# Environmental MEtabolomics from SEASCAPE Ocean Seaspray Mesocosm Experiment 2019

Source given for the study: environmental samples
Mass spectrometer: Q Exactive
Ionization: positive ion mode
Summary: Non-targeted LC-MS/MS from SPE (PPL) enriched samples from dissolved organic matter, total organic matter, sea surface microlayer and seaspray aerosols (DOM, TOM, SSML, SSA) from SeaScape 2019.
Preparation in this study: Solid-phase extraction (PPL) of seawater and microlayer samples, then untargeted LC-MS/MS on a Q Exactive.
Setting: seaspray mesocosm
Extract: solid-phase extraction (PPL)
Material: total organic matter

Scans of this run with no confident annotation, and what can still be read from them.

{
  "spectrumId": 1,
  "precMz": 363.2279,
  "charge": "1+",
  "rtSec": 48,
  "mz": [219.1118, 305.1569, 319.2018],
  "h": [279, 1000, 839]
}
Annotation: Best ion formula, uncertain: C20H31N2O4+. A better scan would help confirm this.
Peaks: 319.2018: C18H27N2O3+; 219.1118: C12H15N2O2+

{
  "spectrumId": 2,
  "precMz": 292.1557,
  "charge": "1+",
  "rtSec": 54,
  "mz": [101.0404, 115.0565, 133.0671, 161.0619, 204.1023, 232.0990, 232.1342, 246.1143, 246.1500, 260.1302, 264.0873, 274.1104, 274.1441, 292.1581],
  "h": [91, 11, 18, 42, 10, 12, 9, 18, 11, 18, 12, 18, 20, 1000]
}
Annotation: Neutral losses: H2O to 274.1441, CH4O to 260.1302, CH2O2 to 246.1500, C2H6O to 246.1143. No formula scored well. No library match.

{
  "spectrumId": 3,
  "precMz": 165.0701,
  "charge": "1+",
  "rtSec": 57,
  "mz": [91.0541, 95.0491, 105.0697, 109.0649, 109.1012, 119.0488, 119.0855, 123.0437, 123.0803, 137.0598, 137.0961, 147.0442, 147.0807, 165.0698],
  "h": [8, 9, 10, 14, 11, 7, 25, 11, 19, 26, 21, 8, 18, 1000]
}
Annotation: No formula scored well. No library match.
